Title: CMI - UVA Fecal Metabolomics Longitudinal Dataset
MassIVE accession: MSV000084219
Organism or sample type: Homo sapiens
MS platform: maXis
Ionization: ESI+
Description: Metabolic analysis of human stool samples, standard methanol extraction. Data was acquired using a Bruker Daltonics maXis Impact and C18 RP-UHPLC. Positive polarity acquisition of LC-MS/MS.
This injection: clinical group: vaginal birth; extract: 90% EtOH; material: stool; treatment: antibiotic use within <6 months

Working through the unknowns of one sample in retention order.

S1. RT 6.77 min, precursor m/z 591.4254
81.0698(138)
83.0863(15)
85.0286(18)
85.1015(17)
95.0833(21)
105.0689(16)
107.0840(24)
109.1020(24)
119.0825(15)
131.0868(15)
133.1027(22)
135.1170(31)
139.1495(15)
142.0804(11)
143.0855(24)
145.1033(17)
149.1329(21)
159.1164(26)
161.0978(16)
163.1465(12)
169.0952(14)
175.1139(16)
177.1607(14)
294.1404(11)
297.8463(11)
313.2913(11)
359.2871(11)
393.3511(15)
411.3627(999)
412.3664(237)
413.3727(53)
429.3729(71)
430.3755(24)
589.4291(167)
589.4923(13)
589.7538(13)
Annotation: Likely formula C35H58O7 ([M+H]+, ion C35H59O7+).

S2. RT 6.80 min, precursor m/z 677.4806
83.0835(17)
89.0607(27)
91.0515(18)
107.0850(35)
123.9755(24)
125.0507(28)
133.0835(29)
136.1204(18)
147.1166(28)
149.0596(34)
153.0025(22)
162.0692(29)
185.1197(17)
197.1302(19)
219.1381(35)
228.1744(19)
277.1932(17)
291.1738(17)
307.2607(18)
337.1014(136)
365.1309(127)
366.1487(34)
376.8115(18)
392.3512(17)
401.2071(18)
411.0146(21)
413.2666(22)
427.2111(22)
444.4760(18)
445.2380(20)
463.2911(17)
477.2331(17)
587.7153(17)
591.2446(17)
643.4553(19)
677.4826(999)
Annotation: By mass alone: 147.1166 C11H15+, 107.0850 C8H11+.

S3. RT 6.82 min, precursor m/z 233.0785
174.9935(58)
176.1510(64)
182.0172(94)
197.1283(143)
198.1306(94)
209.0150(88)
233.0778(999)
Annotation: Best ion formula, uncertain: C11H14NaO4+. This ion alone may not settle the call.

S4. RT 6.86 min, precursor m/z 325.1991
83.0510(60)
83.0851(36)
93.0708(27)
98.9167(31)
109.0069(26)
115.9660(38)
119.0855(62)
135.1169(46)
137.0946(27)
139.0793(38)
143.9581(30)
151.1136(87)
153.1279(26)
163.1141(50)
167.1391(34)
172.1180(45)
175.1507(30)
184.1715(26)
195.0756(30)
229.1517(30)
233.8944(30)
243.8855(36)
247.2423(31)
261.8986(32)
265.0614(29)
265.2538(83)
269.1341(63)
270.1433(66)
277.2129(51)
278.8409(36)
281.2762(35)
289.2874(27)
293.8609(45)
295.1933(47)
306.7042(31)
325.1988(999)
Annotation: By mass alone: 135.1169 C10H15+, 119.0855 C9H11+, 83.0851 C6H11+.

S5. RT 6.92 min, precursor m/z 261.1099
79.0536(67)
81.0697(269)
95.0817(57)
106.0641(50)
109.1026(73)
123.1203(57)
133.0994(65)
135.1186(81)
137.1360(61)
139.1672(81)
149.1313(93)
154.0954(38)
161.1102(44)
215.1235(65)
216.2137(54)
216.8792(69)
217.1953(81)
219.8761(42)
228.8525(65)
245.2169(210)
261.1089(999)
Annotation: Best ion formula, uncertain: C13H18NaO4+. This scan alone may not settle the call.

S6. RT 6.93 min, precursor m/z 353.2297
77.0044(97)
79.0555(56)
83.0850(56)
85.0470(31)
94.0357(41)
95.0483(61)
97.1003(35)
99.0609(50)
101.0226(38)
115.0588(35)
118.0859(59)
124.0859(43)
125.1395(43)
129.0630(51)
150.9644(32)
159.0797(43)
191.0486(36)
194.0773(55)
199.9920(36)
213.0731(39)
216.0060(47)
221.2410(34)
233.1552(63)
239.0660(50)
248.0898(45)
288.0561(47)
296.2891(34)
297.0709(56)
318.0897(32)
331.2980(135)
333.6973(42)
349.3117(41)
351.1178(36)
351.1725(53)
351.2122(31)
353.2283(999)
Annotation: By mass alone: 118.0859 C5H12NO2+, 83.0850 C6H11+.

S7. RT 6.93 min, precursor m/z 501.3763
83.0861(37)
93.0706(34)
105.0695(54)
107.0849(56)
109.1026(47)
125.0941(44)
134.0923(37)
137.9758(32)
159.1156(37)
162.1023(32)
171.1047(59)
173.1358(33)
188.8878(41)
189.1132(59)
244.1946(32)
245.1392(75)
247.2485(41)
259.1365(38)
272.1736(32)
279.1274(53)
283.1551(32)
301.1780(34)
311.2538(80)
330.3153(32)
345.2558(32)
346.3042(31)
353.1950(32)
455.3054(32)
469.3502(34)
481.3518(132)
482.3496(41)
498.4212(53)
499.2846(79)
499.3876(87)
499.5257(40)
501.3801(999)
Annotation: Losses from the precursor: CH4O to 469.3502. By mass alone: 162.1023 C9H12N3+, 107.0849 C8H11+, 105.0695 C8H9+.

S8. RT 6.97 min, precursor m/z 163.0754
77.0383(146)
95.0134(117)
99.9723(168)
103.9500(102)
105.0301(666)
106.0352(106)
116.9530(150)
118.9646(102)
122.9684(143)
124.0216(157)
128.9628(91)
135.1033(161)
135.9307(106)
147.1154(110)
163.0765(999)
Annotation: Best ion formula, uncertain: C10H11O2+. This scan alone may not settle the call. Much of the strong signal is not assigned to this ion.

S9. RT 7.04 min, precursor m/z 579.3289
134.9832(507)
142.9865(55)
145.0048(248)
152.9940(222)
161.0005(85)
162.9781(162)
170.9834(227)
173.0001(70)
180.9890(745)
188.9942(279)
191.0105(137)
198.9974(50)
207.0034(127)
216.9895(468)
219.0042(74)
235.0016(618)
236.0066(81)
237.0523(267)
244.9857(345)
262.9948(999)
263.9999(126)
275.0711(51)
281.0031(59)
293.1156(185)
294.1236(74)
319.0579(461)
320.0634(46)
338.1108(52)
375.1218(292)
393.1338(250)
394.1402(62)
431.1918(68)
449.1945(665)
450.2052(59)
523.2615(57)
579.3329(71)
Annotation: Best ion formula, uncertain: C28H52O10P+.
Fragment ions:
134.9832 = C3H4O4P+
145.0048 = C5H6O3P+
152.9940 = C3H6O5P+
161.0005 = C5H6O4P+
162.9781 = C4H4O5P+
170.9834 = C6H4O4P+
173.0001 = C6H6O4P+
180.9890 = C4H6O6P+
188.9942 = C6H6O5P+
191.0105 = C6H8O5P+
216.9895 = C7H6O6P+
219.0042 = C7H8O6P+
237.0523 = C8H14O6P+
262.9948 = C8H8O8P+
579.3329 = C28H52O10P+ precursor

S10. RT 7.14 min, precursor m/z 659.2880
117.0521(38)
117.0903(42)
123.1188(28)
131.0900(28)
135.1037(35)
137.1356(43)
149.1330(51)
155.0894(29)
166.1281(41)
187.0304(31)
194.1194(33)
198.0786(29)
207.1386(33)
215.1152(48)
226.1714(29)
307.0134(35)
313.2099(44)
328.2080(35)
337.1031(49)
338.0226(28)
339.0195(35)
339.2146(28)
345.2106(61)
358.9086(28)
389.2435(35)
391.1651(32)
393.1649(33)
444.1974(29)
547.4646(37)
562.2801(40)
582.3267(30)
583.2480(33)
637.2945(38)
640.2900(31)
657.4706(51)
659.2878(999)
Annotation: Best ion formula, uncertain: C33H50NaO8P2+. This ion alone may not settle the call.

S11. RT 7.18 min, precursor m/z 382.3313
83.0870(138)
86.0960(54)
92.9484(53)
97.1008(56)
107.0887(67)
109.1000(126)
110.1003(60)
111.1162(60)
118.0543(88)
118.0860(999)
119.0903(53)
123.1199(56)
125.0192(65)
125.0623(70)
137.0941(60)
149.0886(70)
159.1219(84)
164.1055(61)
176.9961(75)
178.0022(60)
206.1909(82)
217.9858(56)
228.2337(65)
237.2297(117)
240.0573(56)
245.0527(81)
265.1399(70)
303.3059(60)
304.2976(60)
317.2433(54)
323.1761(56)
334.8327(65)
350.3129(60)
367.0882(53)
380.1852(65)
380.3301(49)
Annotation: Likely formula C23H43NO3 ([M+H]+, ion C23H44NO3+).
Fragment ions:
86.0960 = C5H12N+
97.1008 = C7H13+
109.1000 = C8H13+
111.1162 = C8H15+
118.0860 = C5H12NO2+
206.1909 = C14H24N+

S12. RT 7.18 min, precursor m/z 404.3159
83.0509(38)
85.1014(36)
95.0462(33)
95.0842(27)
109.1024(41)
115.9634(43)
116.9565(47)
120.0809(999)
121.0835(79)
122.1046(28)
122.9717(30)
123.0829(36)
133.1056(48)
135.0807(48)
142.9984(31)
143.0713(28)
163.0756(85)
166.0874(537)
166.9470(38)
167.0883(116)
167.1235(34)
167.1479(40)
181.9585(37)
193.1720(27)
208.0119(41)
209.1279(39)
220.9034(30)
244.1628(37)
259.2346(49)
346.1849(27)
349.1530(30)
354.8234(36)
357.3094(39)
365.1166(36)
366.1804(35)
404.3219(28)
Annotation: [M+H]+ of C25H41NO3; probably Phe-C16:0, CCCCCCCCCCCCCCCC(=O)NC(Cc1ccccc1)C(=O)O or a near isomer.
Fragment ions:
120.0809 = C8H10N+
135.0807 = C9H11O+
163.0756 = C10H11O2+
Candidates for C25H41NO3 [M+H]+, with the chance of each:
Phe-C16:0, CCCCCCCCCCCCCCCC(=O)NC(Cc1ccccc1)C(=O)O 34%
something else 66%

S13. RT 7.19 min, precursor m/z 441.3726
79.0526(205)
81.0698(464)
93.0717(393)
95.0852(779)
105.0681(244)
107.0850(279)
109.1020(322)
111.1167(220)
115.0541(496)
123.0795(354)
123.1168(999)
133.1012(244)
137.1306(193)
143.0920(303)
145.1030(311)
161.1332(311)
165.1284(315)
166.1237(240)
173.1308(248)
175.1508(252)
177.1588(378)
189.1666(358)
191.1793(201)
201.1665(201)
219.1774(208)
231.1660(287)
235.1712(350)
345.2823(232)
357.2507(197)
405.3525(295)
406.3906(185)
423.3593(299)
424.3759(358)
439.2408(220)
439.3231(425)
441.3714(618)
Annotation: Likely formula C30H48O2 ([M+H]+, ion C30H49O2+).

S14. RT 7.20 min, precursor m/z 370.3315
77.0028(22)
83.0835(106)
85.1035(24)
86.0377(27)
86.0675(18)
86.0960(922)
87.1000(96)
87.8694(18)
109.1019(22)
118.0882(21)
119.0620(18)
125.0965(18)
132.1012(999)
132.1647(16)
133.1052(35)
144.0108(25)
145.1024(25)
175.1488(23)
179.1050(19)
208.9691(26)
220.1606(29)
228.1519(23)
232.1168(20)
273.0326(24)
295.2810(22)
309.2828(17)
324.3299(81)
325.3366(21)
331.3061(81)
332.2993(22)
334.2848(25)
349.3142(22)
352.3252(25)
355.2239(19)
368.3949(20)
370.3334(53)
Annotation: Composition C22H44NO3+; not identified further. This scan alone may not settle the call.
Fragment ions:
86.0960 = C5H12N+
132.1012 = C6H14NO2+
370.3334 = C22H44NO3+ precursor

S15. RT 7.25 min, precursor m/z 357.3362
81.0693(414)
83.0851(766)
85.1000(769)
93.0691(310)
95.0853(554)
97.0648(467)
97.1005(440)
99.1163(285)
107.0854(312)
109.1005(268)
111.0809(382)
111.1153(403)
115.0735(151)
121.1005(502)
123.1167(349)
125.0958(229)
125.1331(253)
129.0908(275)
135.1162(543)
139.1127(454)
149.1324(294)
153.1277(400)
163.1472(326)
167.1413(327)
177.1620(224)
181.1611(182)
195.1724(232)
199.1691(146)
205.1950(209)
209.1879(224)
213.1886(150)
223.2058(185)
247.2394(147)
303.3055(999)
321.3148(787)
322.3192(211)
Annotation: Likely formula C22H44O3 ([M+H]+, ion C22H45O3+).
Fragment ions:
81.0693 = C6H9+
83.0851 = C6H11+
93.0691 = C7H9+
95.0853 = C7H11+
97.0648 = C6H9O+
97.1005 = C7H13+
99.1163 = C7H15+
107.0854 = C8H11+
109.1005 = C8H13+
111.0809 = C7H11O+
121.1005 = C9H13+
123.1167 = C9H15+
125.0958 = C8H13O+
125.1331 = C9H17+
129.0908 = C7H13O2+
135.1162 = C10H15+
149.1324 = C11H17+
153.1277 = C10H17O+
163.1472 = C12H19+
199.1691 = C12H23O2+
321.3148 = C22H41O+ (2 H2O lost)
Candidates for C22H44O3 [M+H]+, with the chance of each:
22-hydroxydocosanoate, O=C(O)CCCCCCCCCCCCCCCCCCCCCO 31%
9-hydroxydocosanoic acid, CCCCCCCCCCCCCC(O)CCCCCCCC(=O)O 3%
something else 66%

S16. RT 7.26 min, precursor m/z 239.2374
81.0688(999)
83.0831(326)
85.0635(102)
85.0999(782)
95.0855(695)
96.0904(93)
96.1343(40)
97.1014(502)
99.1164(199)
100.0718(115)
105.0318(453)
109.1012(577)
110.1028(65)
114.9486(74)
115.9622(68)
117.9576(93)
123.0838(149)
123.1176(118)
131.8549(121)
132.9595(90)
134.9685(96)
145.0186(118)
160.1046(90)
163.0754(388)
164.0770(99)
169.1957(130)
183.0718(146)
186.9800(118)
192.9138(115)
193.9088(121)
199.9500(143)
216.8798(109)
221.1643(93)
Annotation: Composition C16H31O+; not identified further. This scan alone may not settle the call.
